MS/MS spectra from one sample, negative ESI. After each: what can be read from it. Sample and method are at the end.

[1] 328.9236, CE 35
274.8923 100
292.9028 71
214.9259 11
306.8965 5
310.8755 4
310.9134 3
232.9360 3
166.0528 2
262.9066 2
Likely inorganic or metal-containing ion. Observed at 20.6 min.

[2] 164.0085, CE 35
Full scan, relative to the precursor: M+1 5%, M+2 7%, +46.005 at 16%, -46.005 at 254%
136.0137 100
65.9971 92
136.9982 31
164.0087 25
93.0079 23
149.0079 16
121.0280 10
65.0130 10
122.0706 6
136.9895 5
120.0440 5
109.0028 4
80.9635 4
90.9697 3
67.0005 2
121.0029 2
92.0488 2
Reads as magnesium adduct ion (MgC5H4N2O3-). Observed at 19.2 min.

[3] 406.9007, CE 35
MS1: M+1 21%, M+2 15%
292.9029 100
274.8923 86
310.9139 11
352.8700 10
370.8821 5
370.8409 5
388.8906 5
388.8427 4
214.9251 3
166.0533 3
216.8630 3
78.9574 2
Likely inorganic or metal-containing ion. Observed at 21.5 min.

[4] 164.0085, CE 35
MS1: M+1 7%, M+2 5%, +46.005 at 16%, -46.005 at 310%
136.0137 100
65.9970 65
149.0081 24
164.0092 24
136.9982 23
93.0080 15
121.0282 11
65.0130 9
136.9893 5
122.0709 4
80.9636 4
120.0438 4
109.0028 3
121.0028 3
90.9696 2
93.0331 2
Reads as magnesium adduct ion (MgC5H4N2O3-). Observed at 20.3 min.

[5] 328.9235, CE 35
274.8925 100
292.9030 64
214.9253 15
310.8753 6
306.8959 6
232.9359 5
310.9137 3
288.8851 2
Likely inorganic or metal-containing ion. Observed at 20.2 min.

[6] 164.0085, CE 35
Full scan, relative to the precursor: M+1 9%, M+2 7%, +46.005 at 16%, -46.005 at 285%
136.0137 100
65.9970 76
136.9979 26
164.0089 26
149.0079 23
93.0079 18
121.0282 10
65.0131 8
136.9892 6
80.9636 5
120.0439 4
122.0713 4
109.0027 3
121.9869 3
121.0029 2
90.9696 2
Reads as magnesium adduct ion (MgC5H4N2O3-). Observed at 19.8 min.

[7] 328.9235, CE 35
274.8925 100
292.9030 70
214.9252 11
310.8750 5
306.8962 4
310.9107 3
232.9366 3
Likely inorganic or metal-containing ion. Observed at 19.5 min.

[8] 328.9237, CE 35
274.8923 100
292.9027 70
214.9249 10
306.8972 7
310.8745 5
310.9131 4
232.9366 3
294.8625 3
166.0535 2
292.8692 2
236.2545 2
Likely inorganic or metal-containing ion. Observed at 18.9 min.

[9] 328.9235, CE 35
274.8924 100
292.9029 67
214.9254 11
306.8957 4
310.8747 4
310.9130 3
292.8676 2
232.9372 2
Likely inorganic or metal-containing ion. Observed at 21.0 min.

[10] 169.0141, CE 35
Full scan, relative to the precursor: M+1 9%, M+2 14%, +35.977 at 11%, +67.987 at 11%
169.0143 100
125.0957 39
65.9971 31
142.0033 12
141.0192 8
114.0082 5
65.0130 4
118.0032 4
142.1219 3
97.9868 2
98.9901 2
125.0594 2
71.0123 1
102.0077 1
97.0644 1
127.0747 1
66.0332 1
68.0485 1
Reads as magnesium adduct ion (MgC7H3N3O-). Observed at 15.4 min.

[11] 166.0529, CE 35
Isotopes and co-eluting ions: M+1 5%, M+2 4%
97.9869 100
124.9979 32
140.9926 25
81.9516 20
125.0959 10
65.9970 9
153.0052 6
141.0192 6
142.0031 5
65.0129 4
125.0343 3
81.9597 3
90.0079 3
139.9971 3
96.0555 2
Tentative composition C5H12NO3S-. This scan alone may not settle the call. Some main peaks are unassigned, so the spectrum may be mixed. Observed at 18.9 min.

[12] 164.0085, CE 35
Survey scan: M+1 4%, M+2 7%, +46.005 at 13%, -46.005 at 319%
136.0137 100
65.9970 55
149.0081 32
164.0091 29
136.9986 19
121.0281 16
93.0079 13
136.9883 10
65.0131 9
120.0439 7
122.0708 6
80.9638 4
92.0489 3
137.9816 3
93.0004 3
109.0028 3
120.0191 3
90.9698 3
Reads as magnesium adduct ion (MgC5H4N2O3-). Observed at 21.1 min.

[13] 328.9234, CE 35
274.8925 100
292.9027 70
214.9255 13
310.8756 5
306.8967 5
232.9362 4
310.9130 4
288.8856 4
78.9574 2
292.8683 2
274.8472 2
Likely inorganic or metal-containing ion. Observed at 19.8 min.

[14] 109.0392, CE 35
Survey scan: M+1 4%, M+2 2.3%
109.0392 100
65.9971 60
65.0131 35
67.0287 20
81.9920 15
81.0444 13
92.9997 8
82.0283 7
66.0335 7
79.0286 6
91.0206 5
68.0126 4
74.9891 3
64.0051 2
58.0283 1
Reads as magnesium adduct ion (MgC4H7NO-). Observed at 20.9 min.

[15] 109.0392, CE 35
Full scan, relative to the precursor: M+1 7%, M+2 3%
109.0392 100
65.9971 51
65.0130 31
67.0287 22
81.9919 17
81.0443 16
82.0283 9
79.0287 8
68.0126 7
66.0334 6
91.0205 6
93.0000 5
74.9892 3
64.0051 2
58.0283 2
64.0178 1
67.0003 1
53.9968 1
Reads as magnesium adduct ion (MgC4H7NO-). Observed at 21.4 min.

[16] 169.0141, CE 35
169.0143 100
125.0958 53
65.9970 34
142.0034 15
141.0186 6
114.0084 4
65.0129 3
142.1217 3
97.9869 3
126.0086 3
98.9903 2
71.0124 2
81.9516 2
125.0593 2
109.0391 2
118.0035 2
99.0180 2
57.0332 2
Reads as magnesium adduct ion (MgC7H3N3O-). The spectrum may be mixed. Observed at 17.2 min.

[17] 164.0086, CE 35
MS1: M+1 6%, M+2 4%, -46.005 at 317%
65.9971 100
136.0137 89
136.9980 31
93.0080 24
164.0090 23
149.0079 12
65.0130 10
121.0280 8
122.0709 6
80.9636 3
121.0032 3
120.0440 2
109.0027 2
Reads as magnesium adduct ion (MgC5H4N2O3-). Observed at 18.7 min.

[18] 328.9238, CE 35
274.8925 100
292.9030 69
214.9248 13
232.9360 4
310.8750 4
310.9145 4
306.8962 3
Likely inorganic or metal-containing ion. Observed at 21.4 min.

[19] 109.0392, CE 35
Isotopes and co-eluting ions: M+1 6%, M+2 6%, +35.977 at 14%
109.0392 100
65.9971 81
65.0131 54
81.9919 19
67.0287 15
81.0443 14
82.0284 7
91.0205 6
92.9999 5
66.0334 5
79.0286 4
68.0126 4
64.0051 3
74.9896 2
Reads as magnesium adduct ion (MgC4H7NO-). Observed at 19.6 min.

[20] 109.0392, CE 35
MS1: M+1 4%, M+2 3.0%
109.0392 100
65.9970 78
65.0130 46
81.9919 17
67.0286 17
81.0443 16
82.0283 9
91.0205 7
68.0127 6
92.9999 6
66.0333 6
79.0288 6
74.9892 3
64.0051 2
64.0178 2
Reads as magnesium adduct ion (MgC4H7NO-). Observed at 20.5 min.

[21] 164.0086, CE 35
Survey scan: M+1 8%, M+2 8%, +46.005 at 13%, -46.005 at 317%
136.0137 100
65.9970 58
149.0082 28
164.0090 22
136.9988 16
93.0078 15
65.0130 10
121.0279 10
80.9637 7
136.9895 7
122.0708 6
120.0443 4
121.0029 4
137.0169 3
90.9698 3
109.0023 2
Reads as magnesium adduct ion (MgC5H4N2O3-). Observed at 20.7 min.

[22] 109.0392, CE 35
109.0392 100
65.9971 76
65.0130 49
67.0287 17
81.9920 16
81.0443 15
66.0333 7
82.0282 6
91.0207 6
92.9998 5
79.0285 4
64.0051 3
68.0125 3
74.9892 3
Reads as magnesium adduct ion (MgC4H7NO-). The spectrum may be mixed. Observed at 20.1 min.

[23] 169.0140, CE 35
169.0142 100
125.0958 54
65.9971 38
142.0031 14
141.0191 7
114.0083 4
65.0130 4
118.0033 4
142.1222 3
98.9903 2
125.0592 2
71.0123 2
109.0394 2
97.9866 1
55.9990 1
Reads as magnesium adduct ion (MgC7H3N3O-). The spectrum may be mixed. Observed at 16.7 min.

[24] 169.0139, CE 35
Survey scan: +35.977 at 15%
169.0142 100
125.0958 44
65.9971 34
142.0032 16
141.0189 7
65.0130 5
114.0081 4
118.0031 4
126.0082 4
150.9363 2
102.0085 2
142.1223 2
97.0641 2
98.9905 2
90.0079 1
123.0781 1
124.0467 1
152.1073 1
Reads as magnesium adduct ion (MgC7H3N3O-). Observed at 14.7 min.

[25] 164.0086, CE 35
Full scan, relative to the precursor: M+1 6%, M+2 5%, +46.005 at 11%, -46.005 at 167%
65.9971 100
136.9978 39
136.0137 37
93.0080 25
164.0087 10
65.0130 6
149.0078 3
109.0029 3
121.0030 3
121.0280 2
Reads as magnesium adduct ion (MgC5H4N2O3-). Observed at 15.4 min.

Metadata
This injection: a blank or control run
Repository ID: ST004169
